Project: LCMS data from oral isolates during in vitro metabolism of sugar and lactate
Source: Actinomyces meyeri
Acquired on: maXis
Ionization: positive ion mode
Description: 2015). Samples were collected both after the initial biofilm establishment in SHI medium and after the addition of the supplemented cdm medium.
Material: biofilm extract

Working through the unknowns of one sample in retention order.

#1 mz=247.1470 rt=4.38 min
50-100%: 247.143 [C14H19N2O2+ precursor] 120.081 [C8H10N+] 219.149 [C13H19N2O+]
10-50%: 174.127 [C12H16N+] 103.054 [C8H7+] 121.081 202.122 [C13H16NO+] 113.034 [C4H5N2O2+] 156.094
0-10%: 130.067 175.124 [C11H15N2+] 105.068 [C8H9+] 131.047 [C9H7O+] 203.097
Annotation: Ion formula probably C14H19N2O2+. Likely class: Carboxylic acids and derivatives. Confidence 0.62.

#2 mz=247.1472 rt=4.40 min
50-100%: 120.079 [C8H10N+]
10-50%: 174.128 [C12H16N+] 105.068 [C8H9+] 219.150 [C13H19N2O+] 121.083 144.083 113.035 [C4H5N2O2+] 114.043 245.118 223.002 191.107 [C12H15O2+] 181.065 128.069 [C6H10NO2+] 220.113
Annotation: Ion formula probably C14H19N2O2+. A better scan would help confirm this. Confidence 0.81.

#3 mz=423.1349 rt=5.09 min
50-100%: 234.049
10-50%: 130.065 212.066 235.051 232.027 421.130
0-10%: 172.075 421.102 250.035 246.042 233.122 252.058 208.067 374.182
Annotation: Candidate ion formulas, none certain: C18H23N4O6S+ 0.56. If right, neutral C18H22N4O6S, [M+H]+. Assuming C18H23N4O6S+: assigned ions: 252.058 C10H10N3O5+, 246.042 C9H12NO5S+, 234.049 C10H8N3O4+, 232.027 C8H10NO5S+, 212.066 C8H10N3O4+, 172.075 C11H10NO+, 130.065 C9H8N+.

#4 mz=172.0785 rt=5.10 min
50-100%: 130.064 [C9H8N+] 172.075 [C11H10NO+ precursor]
0-10%: 102.043 145.083 131.997 103.049 132.068 162.029 105.067 144.042 128.048 128.962 131.071 154.063
Annotation: Likely formula C11H9NO ([M+H]+, ion C11H10NO+). A better scan would help confirm this. Confidence 0.77.

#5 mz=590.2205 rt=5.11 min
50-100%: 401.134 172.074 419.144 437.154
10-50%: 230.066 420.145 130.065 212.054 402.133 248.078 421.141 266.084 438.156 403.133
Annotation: Candidate ion formulas, none certain: C36H32NO7+ 0.17; C24H36N3O14+ 0.11.

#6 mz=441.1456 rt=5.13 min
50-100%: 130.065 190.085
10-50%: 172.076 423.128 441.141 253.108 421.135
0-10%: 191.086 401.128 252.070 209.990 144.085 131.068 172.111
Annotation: Precursor loses HF to 421.135. Candidate ion formulas, none certain: C18H25N4O7S+ 0.08.

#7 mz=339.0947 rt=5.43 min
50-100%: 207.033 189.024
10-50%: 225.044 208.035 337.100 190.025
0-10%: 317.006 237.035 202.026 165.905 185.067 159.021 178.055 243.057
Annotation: Reads as siloxane background ion. Confidence 0.95.

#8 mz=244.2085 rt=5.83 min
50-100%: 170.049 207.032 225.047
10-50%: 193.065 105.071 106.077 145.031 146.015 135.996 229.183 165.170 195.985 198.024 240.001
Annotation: Ion formula probably C17H26N+. A better scan would help confirm this. Some main peaks are unassigned, so the spectrum may be mixed.

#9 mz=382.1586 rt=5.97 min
50-100%: 382.153 [C16H24N5O4S+ precursor] 182.050
10-50%: 250.111 [C11H16N5S+] 194.049 339.091
0-10%: 251.115 189.023 183.050 207.032 225.039 195.051 360.242 246.976 184.048
Annotation: Tentatively CSc1nc(NCC=C(C)C)c2ncn(C3OC(CO)C(O)C3O)c2n1 (C16H23N5O4S, [M+H]+). Confidence 0.68.
Candidates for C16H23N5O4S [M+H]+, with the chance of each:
- CSc1nc(NCC=C(C)C)c2ncn(C3OC(CO)C(O)C3O)c2n1 (68%)
- something else (32%)

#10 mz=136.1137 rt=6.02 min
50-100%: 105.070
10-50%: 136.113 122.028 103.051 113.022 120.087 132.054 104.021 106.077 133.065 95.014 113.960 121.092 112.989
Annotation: Ion formula probably C9H14N+.

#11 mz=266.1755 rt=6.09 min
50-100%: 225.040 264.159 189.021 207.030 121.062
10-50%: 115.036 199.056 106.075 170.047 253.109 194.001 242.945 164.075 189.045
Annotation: Ion formula C13H25NNaO3+; adduct and structure open. Another ion of the same compound would help confirm this.

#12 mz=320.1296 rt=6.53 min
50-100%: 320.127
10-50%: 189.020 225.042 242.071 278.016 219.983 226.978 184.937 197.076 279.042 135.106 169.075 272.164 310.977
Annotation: Ion formula probably C18H19NNaO3+. Another ion of the same compound would help confirm this.

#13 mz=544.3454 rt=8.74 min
50-100%: 184.073
10-50%: 544.339 [C28H51NO7P+ precursor] 351.191 [C16H32O6P+] 473.827 207.036
0-10%: 413.487 258.108 [C8H21NO6P+] 159.081 [C11H11O+] 334.044 405.970 419.095 185.080 [C9H13O4+] 337.118 359.897
Annotation: Likely formula C28H50NO7P ([M+H]+, ion C28H51NO7P+). A better scan would help confirm this. Confidence 0.79.

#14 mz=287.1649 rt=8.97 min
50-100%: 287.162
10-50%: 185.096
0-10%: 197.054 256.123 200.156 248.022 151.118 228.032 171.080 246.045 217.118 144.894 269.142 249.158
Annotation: Ion formula probably C18H23O3+.

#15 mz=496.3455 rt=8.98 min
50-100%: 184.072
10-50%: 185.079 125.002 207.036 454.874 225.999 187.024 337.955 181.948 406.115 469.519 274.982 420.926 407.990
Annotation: Ion formula C24H51NO7P+; adduct and structure open. A better scan would help confirm this.

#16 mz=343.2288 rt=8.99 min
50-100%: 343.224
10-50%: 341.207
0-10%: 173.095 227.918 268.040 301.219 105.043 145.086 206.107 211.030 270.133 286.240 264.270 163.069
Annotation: Ion formula probably C20H32NaO3+. Another ion of the same compound would help confirm this.

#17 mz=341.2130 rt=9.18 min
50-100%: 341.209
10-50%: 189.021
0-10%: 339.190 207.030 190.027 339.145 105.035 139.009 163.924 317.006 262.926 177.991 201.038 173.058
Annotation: Ion formula probably C22H29O3+. A better scan would help confirm this.

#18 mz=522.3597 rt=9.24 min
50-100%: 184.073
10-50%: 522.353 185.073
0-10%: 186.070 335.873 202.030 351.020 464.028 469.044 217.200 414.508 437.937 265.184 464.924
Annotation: Ion formula probably C26H53NO7P+. Likely class: Glycerophospholipids. Confidence 0.85.

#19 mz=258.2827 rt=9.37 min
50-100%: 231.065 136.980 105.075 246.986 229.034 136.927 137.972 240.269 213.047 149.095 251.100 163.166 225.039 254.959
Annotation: Ion formula probably C16H36NO+. A better scan would help confirm this.

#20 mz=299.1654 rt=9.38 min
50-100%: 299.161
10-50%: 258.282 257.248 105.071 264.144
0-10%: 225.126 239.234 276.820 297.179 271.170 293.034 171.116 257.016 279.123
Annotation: Precursor loses CO to 271.170.

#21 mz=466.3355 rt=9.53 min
50-100%: 423.285 [C21H44O6P+]
10-50%: 448.317 [C23H47NO5P+] 173.021 [C3H10O6P+] 424.289 98.985 [H4O4P+] 449.322 155.010 [C3H8O5P+] 142.025 [C2H9NO4P+]
0-10%: 307.300 [C21H39O+] 124.014 [C2H7NO3P+] 425.288 97.100 [C7H13+] 111.119 289.286
Annotation: Likely formula C23H48NO6P ([M+H]+, ion C23H49NO6P+). Likely class: Glycerophospholipids. Confidence 0.97.

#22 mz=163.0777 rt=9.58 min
50-100%: 105.033 [C7H5O+] 163.074 [C10H11O2+ precursor]
10-50%: 145.065 [C10H9O+]
0-10%: 135.104 161.095 91.052 [C7H7+] 106.038 105.002 146.074 149.121 141.969 148.113 159.089 147.092
Annotation: Likely formula C10H10O2 ([M+H]+, ion C10H11O2+). A better scan would help confirm this. Confidence 0.88.
Candidates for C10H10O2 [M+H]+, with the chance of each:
- Benzoylacetone, CC(=O)CC(=O)c1ccccc1 (31%)
- Allyl benzoate, C=CCOC(=O)c1ccccc1 (7%)
- 1-(7-methoxycyclohepta-1,3,4,6-tetraen-1-yl)ethanone, COC1=CC=C=CC=C1C(C)=O (4%)
- something else (58%)

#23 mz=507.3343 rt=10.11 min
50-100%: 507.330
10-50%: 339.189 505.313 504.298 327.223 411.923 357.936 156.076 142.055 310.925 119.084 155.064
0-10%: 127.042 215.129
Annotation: Ion formula probably C29H47O7+. A better scan would help confirm this.

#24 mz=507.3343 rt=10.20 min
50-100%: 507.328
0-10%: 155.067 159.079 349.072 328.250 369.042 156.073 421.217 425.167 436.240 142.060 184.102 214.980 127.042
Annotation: Ion formula probably C29H47O7+. A better scan would help confirm this.

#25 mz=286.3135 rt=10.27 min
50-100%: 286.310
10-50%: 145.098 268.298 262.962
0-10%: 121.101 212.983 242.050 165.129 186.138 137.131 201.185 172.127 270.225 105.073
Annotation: Ion formula probably C18H40NO+. A better scan would help confirm this.

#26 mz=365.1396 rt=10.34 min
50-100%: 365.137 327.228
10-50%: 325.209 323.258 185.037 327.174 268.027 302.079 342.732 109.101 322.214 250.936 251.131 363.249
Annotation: Small ions: 109.101 C8H13+.

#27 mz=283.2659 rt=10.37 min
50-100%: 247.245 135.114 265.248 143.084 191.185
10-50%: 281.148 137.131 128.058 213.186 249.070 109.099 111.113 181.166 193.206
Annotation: Ion formula probably C18H35O2+. A better scan would help confirm this. Some main peaks are unassigned, so the spectrum may be mixed.

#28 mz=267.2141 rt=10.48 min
50-100%: 267.212 [C20H27+ precursor] 155.086 [C12H11+]
10-50%: 197.132 [C15H17+] 169.101 [C13H13+] 225.159 211.148 [C16H19+] 226.170 224.145 183.118 [C14H15+] 198.139 254.194 134.049 156.088 185.129
Annotation: Ion formula probably C20H27+. A better scan would help confirm this. Confidence 0.76.

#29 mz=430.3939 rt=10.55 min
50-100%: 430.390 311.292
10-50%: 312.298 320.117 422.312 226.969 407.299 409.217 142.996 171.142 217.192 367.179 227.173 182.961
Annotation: Ion formula probably C25H52NO4+. A better scan would help confirm this.
